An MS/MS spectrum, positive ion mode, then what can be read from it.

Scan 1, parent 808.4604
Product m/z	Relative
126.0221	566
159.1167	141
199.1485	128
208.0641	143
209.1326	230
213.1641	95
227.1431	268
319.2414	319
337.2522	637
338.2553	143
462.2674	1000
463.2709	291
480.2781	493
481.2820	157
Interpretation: Fragments with one fitting formula: 159.1167 C12H15+. Observed at 3.6 min.

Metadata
Sample origin: Mus musculus
Mass spectrometer: Q Exactive
Sample metadata: time: age 11 weeks; medium: high-fat diet; treatment: air (control); health: healthy; material: feces; genotype: Ldlr knockout; method: RPLC positive mode Q Exactive
Dataset: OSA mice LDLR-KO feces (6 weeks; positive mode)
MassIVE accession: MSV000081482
